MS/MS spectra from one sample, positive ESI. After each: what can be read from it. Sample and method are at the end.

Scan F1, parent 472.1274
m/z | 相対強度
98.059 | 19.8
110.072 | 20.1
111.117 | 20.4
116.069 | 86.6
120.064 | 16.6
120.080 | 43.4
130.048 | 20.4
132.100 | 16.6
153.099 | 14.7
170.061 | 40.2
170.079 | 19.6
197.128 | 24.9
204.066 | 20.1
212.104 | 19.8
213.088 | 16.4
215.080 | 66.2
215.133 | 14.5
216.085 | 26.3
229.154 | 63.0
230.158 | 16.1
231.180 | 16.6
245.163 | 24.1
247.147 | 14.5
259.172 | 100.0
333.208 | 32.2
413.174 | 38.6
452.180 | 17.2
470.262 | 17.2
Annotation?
Low-mass fragments fit 120.064 C4H10NO3+, 116.069 C5H10NO2+, 111.117 C8H15+. Retention 6.3 min.

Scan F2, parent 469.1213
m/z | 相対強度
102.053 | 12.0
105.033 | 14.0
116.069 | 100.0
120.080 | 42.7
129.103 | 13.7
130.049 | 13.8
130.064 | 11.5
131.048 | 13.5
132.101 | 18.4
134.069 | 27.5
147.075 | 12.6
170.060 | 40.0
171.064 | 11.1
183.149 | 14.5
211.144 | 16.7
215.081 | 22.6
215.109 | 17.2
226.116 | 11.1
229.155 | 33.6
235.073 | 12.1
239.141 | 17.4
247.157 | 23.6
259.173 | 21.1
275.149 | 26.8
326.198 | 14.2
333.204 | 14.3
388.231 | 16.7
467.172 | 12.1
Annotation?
Low-mass fragments fit 116.069 C5H10NO2+, 102.053 C4H8NO2+. Tentative formulas, best first: C15H25N4O11S+ 0.25. Retention 6.3 min.

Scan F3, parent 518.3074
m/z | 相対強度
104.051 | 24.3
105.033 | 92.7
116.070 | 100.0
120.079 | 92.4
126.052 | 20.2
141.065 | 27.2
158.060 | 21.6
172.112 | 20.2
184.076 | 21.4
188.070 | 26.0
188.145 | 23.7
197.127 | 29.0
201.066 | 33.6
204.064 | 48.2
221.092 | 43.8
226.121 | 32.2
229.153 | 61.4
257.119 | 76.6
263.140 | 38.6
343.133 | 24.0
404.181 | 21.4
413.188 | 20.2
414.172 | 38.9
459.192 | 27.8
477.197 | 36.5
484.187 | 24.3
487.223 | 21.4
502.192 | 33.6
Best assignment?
Low-mass fragments fit 116.070 C5H10NO2+. Retention 6.3 min.

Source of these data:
Sample origin: Photorhabdus or Xenorhabdus
Acquired on: impact
Study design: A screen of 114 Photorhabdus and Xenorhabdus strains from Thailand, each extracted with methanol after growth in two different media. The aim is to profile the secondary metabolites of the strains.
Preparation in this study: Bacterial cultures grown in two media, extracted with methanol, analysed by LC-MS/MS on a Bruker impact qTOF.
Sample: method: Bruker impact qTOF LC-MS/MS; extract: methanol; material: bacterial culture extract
Project: PhotoXeno Thai screen
MassIVE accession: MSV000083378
